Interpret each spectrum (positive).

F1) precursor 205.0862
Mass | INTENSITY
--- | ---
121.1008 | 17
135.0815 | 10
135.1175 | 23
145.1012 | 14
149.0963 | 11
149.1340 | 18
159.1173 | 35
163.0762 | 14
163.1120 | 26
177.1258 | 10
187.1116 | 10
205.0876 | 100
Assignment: Ion formula probably C12H13O3+. This scan alone may not settle the call. RT 6.7 min.

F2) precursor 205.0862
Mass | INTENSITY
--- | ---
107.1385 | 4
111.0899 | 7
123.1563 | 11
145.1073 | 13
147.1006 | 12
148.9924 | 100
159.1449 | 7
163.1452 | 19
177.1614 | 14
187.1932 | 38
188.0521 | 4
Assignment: Ion formula probably C12H13O3+. This scan alone may not settle the call. Much of the strong signal is not assigned to this ion. RT 6.8 min.

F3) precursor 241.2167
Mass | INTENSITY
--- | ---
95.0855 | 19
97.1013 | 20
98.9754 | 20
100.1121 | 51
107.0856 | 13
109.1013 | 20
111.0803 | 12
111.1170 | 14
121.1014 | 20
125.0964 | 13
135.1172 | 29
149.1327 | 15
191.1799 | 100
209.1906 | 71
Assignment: Likely formula C15H28O2 ([M+H]+, ion C15H29O2+). Class: Fatty Acyls. RT 6.8 min.
Peaks:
  95.0855 C7H11+
  97.1013 C7H13+
  107.0856 C8H11+
  109.1013 C8H13+
  111.0803 C7H11O+
  111.1170 C8H15+
  121.1014 C9H13+
  125.0964 C8H13O+
  191.1799 C14H23+ (loss of CH6O2)
  209.1906 C14H25O+ (loss of CH4O)

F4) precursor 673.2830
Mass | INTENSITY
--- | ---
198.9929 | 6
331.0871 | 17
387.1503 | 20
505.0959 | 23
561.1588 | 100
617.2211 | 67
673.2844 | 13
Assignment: Precursor loses C4H8 to 617.2211. Formula candidates: C33H46NaO13+, score 0.53. Top candidate: [M+Na]+ of C33H46O13. Under C33H46NaO13+: main product ions: 617.2211 C29H38NaO13+, 561.1588 C25H30NaO13+, 505.0959 C21H22NaO13+, 387.1503 C14H27O12+, 331.0871 C10H19O12+. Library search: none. RT 6.8 min.

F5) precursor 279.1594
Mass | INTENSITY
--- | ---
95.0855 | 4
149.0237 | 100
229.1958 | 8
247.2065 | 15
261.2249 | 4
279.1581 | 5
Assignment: Tentatively Dibutyl phthalate, CCCCOC(=O)c1ccccc1C(=O)OCCCC or a related isomer (C16H22O4, [M+H]+). Class: Benzene and substituted derivatives. RT 6.9 min.
Peaks:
  149.0237 C8H5O3+
  279.1581 C16H23O4+ precursor
Candidates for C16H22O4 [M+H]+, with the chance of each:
  0.50 Dibutyl phthalate, CCCCOC(=O)c1ccccc1C(=O)OCCCC
  0.07 Diisobutyl phthalate, CC(C)COC(=O)c1ccccc1C(=O)OCC(C)C
  0.05 MEHP, CCCCC(CC)COC(=O)c1ccccc1C(=O)O
  0.38 something else

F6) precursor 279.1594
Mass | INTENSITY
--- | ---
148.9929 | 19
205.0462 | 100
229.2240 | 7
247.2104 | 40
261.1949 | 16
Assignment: Ion formula C16H23O4+; adduct and structure open. This scan alone may not settle the call. Much of the strong signal is not assigned to this ion. RT 6.9 min.

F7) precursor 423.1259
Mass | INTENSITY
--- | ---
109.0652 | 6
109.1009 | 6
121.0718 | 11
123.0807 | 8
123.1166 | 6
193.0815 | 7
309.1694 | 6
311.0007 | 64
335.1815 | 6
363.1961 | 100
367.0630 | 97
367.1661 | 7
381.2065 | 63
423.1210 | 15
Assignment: Precursor loses C4H8 to 367.0630. Fragments with one fitting formula: 123.1166 C9H15+, 123.0807 C8H11O+, 109.1009 C8H13+, 109.0652 C7H9O+. No confident formula. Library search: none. RT 6.9 min.

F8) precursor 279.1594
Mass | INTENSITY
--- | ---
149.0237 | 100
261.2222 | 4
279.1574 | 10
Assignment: Tentatively Dibutyl phthalate, CCCCOC(=O)c1ccccc1C(=O)OCCCC or a related isomer (C16H22O4, [M+H]+). Class: Benzene and substituted derivatives. RT 7.0 min.
Peaks:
  149.0237 C8H5O3+
  279.1574 C16H23O4+ precursor
Candidates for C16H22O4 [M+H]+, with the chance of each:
  0.51 Dibutyl phthalate, CCCCOC(=O)c1ccccc1C(=O)OCCCC
  0.07 Diisobutyl phthalate, CC(C)COC(=O)c1ccccc1C(=O)OCC(C)C
  0.05 MEHP, CCCCC(CC)COC(=O)c1ccccc1C(=O)O
  0.37 something else

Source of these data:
Species: Homo sapiens
MS platform: LTQ Velos ETD
Clinical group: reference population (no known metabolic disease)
Material: cerebrospinal fluid
Method: lipidomics LC-MS/MS positive mode
Study: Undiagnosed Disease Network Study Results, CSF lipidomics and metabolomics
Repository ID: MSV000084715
